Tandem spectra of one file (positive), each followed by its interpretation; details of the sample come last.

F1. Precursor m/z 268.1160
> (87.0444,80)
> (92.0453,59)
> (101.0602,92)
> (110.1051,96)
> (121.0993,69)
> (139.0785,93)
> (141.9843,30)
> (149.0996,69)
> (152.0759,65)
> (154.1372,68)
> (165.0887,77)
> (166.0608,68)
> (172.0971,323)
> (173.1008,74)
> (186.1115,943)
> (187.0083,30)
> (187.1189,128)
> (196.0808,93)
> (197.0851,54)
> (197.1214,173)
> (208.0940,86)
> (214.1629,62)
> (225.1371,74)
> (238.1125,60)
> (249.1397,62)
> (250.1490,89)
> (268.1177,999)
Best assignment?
By mass alone: 101.0602 C5H9O2+, 87.0444 C4H7O2+. RT 9.4 min.

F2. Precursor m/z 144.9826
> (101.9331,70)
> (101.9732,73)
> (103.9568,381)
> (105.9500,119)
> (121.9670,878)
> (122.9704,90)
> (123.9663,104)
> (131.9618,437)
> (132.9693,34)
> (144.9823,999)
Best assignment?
Reads as inorganic or metal-containing ion. RT 9.3 min.

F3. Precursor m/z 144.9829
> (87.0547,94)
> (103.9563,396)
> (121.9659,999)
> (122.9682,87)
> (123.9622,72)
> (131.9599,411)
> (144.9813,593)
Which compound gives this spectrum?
Reads as inorganic or metal-containing ion. RT 9.4 min.

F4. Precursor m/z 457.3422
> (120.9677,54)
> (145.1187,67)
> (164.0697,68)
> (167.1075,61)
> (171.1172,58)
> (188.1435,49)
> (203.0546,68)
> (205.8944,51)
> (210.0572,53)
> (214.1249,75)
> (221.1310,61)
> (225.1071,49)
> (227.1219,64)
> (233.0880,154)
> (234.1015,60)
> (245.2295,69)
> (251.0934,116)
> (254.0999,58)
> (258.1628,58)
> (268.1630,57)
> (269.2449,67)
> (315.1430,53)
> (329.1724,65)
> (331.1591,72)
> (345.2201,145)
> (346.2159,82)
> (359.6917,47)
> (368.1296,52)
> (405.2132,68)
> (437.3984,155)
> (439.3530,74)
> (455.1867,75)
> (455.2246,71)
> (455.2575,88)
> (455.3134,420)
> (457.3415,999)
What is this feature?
Ion formula probably C24H51NaO4P+. RT 9.3 min.

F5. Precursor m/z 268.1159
> (87.0443,239) C4H7O2+
> (88.0443,103)
> (99.0435,116) C5H7O2+
> (101.0608,366) C5H9O2+
> (102.0656,103)
> (123.0784,94) C6H12NaO+
> (126.0939,60)
> (133.1046,111)
> (134.0674,68)
> (136.0821,78)
> (141.1162,104)
> (149.0995,65)
> (150.0210,104)
> (159.0954,73)
> (163.1200,72)
> (167.1409,62)
> (172.0975,486) C8H14NO3+
> (173.0993,63)
> (186.1134,664) C9H16NO3+
> (187.1157,73)
> (187.9717,52)
> (194.0779,88) C8H13NNaO3+
> (200.0882,96) C7H15NNaO4+
> (207.2116,101)
> (208.0996,78)
> (209.1190,60)
> (210.1206,63)
> (212.0905,80)
> (224.2013,65)
> (233.0806,168)
> (235.1399,98)
> (249.1503,138)
> (249.1804,91)
> (266.0998,63)
> (266.1276,98)
> (268.1162,999) precursor
Identity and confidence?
C11H19NNaO5+; most likely C11H19NO5 as [M+Na]+. No structure assigned. RT 9.3 min.
Candidates for C11H19NO5 [M+Na]+, with the chance of each: CC(=O)OCCCN(CCOC(C)=O)C(C)=O (in silico), p=11%; something else, p=89%

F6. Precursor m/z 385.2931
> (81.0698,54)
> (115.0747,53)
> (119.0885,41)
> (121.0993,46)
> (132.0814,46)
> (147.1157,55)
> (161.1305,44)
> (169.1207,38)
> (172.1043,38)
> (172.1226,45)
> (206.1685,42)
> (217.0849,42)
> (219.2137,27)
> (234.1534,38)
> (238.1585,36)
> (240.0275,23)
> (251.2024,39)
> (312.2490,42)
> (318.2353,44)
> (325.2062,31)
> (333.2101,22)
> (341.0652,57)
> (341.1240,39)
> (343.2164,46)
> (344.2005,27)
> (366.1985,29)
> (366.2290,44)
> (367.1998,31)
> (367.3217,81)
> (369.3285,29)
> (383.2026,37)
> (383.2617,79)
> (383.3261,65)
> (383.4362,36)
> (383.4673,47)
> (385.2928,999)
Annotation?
By mass alone: 132.0814 C9H10N+, 81.0698 C6H9+. RT 9.2 min.

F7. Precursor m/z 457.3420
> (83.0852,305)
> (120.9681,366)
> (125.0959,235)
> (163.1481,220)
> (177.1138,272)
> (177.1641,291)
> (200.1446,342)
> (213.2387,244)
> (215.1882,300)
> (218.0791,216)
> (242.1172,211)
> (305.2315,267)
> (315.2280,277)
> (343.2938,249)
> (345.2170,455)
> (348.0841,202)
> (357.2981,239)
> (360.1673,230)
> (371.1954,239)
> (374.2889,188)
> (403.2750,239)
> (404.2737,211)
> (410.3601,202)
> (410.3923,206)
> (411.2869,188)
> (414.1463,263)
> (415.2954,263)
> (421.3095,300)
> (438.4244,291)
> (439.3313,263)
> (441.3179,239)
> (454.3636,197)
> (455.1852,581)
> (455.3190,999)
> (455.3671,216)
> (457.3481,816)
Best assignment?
Precursor loses H2O to 439.3313, C3H6 to 415.2954. By mass alone: 163.1481 C12H19+, 83.0852 C6H11+. RT 9.3 min.

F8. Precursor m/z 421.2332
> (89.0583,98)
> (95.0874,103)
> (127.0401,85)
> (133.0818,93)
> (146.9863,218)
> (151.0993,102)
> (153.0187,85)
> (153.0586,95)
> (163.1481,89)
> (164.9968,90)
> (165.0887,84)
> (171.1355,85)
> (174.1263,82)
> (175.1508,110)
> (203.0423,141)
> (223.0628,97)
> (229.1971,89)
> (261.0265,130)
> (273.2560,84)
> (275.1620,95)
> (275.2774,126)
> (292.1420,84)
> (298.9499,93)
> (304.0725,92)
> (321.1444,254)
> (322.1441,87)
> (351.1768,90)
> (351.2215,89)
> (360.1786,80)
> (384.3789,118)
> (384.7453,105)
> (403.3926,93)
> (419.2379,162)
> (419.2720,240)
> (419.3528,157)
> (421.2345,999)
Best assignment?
Ion formula probably C18H39NaO7P+. This scan alone may not settle the call. Some main peaks are unassigned, so the spectrum may be mixed. RT 9.4 min.

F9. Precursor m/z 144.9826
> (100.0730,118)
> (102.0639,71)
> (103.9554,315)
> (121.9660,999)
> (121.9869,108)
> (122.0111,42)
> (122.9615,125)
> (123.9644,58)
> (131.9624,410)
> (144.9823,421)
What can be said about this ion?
Reads as inorganic or metal-containing ion. RT 9.3 min.

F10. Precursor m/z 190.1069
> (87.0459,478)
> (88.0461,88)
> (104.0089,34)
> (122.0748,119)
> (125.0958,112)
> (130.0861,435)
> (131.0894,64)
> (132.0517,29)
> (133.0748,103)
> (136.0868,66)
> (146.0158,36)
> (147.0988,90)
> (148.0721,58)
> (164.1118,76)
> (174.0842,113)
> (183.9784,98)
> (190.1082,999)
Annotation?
The ion is C8H16NO4+. This scan alone may not settle the call. RT 9.4 min.

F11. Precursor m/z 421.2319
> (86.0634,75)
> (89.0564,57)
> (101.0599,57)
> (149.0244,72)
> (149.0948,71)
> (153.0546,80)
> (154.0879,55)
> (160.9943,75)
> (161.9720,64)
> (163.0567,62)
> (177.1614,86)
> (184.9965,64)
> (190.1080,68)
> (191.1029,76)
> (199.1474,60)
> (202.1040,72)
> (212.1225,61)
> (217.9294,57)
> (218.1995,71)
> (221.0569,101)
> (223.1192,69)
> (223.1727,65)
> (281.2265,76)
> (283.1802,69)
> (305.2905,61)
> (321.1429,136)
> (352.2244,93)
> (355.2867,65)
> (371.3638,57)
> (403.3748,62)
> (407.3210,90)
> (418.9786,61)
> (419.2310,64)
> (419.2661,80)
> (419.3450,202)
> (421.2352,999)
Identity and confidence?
Ion formula probably C18H39NaO7P+. This scan alone may not settle the call. RT 9.4 min.

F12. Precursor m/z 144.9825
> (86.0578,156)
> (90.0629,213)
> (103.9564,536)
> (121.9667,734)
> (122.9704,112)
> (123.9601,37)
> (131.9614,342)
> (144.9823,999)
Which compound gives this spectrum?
Ion formula probably C5H2N2NaS+. This scan alone may not settle the call. Some main peaks are unassigned, so the spectrum may be mixed. RT 9.4 min.

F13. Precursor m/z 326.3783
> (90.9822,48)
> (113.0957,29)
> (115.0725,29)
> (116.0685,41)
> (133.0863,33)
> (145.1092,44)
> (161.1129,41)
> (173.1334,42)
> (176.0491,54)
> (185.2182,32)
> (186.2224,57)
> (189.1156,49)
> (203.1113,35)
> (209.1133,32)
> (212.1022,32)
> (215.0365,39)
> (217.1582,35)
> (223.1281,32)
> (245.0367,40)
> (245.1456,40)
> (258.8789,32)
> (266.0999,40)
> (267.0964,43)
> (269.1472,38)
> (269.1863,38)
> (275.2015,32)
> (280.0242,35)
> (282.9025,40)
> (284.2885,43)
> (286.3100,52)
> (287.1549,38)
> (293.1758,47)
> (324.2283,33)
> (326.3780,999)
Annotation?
Ion formula probably C22H48N+. RT 9.2 min.

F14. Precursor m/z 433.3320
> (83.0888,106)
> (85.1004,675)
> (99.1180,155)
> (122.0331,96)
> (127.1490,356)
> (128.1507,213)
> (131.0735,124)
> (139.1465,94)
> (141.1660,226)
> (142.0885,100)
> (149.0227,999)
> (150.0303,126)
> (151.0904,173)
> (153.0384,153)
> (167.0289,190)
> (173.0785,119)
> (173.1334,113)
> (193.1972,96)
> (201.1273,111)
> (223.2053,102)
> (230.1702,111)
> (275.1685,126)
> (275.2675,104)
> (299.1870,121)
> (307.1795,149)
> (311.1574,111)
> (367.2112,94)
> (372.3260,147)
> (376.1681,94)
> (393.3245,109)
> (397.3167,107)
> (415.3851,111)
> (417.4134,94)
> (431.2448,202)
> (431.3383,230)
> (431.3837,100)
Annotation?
The ion is C27H45O4+. RT 9.2 min.

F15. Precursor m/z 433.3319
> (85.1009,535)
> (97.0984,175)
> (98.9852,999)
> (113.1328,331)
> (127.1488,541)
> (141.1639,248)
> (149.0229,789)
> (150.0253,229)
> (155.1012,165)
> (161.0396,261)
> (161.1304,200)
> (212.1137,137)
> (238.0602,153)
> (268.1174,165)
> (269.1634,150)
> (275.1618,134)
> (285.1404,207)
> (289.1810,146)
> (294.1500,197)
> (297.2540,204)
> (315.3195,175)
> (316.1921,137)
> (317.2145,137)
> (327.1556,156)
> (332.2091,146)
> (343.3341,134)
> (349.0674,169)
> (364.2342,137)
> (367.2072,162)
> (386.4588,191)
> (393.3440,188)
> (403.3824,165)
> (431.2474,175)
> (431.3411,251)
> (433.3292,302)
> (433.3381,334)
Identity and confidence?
Ion formula probably C27H45O4+. Some main peaks are unassigned, so the spectrum may be mixed. RT 9.3 min.

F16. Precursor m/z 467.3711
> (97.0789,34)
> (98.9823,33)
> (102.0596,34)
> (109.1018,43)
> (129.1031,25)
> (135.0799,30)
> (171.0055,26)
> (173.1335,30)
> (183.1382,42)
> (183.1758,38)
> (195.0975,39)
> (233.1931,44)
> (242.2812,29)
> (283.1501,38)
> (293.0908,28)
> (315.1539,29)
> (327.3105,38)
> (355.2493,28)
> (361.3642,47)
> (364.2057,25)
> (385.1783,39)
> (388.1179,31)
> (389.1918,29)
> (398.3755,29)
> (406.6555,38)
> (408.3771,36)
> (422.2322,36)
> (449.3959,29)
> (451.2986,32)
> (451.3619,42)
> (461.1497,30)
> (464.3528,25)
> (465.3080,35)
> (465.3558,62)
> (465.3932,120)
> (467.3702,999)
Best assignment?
By mass alone: 173.1335 C13H17+, 129.1031 C6H13N2O+, 109.1018 C8H13+. RT 9.3 min.

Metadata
Listed for the study as a whole: Homo sapiens, environmental samples
Mass spectrometer: maXis
Preparation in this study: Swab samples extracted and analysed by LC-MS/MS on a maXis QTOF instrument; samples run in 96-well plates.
Material: house floor surface
Dataset: Amazon skin and environmental samples
